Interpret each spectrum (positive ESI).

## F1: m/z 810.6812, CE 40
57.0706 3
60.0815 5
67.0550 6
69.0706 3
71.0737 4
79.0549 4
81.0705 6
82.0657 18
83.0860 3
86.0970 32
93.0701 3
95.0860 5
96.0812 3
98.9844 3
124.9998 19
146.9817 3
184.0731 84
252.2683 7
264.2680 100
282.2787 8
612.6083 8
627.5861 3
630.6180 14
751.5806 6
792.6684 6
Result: Low-mass fragments fit 86.0970 C5H12N+, 82.0657 C5H8N+, 81.0705 C6H9+, 67.0550 C5H7+. No confident formula. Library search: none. The spectrum may be mixed. RT 13.6 min.

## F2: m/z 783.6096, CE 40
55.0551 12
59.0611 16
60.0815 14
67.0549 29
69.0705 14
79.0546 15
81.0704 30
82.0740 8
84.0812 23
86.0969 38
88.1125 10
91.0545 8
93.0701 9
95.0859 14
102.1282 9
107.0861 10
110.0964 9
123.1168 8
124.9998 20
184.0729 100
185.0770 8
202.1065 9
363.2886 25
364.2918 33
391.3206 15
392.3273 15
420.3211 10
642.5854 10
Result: Composition C45H85NO7P+; not identified further. The selected precursor is its M+1 isotope peak. RT 13.7 min.

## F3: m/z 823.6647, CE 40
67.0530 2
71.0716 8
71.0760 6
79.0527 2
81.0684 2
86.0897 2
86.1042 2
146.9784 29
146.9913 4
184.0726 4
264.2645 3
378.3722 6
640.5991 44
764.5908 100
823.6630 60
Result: Ion C46H93N2NaO6P+, likely [M+Na]+ of C46H93N2O6P; structure open. RT 13.7 min.
Assigned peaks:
- 823.6630 = C46H93N2NaO6P+ (precursor)
- 764.5908 = C43H84NNaO6P+ loss of C3H9N

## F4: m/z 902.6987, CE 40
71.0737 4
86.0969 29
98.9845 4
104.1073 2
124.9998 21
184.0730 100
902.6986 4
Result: Ion C54H97NO7P+, likely [M+H]+ of C54H96NO7P; structure open. RT 13.7 min.
Assigned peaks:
- 902.6986 = C54H97NO7P+ (precursor)
- 184.0730 = C5H15NO4P+
- 124.9998 = C2H6O4P+
- 98.9845 = H4O4P+
- 86.0969 = C5H12N+

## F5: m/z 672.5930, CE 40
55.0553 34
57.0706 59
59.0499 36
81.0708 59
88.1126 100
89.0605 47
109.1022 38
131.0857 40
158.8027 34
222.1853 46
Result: Best ion formula, uncertain: C43H78NO4+. This ion alone may not settle the call. RT 13.8 min.
Assigned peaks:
- 222.1853 = C14H24NO+
- 131.0857 = C10H11+
- 109.1022 = C8H13+
- 88.1126 = C5H14N+
- 81.0708 = C6H9+
- 59.0499 = C3H7O+
- 57.0706 = C4H9+
- 55.0553 = C4H7+

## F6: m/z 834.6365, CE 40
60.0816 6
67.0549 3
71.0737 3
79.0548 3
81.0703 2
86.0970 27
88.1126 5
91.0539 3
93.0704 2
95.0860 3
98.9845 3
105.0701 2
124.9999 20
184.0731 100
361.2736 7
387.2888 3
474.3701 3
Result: Ion C49H89NO7P+, likely [M+H]+ of C49H88NO7P; structure open. The spectrum may be mixed. RT 14.0 min.
Assigned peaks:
- 361.2736 = C23H37O3+
- 184.0731 = C5H15NO4P+
- 124.9999 = C2H6O4P+
- 88.1126 = C5H14N+
- 86.0970 = C5H12N+
- 60.0816 = C3H10N+

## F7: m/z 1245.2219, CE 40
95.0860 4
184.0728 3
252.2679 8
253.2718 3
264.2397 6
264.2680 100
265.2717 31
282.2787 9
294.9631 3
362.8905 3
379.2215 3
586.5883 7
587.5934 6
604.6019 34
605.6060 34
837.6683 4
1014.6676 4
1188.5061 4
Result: Composition C80H159N2O6+; not identified further. The selected precursor is its M+1 isotope peak. RT 14.2 min.

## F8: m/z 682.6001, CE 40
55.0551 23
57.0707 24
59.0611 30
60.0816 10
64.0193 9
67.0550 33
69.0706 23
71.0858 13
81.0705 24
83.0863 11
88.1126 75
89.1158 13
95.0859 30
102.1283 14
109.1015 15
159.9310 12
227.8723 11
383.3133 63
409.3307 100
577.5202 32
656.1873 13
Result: Composition C41H80NO6+; not identified further. This scan alone may not settle the call. RT 14.3 min.
Assigned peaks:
- 577.5202 = C37H69O4+ loss of C4H11NO2
- 409.3307 = C25H45O4+
- 109.1015 = C8H13+
- 95.0859 = C7H11+
- 83.0863 = C6H11+
- 81.0705 = C6H9+
- 71.0858 = C5H11+
- 69.0706 = C5H9+
- 67.0550 = C5H7+
- 57.0707 = C4H9+
- 55.0551 = C4H7+

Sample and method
Species: Mus musculus
Instrument: Thermo Q Exactive Plus Orbitrap
Study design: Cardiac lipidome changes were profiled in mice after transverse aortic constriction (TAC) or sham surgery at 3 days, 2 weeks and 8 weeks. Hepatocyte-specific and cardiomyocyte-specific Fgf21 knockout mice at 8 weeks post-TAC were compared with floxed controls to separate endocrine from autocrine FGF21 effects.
Time: 3 days post-surgery
Treatment: sham surgery (control)
Material: heart
Genotype: Fgf21 floxed control (wild type)
Method: positive ion mode, reversed phase C18
Study: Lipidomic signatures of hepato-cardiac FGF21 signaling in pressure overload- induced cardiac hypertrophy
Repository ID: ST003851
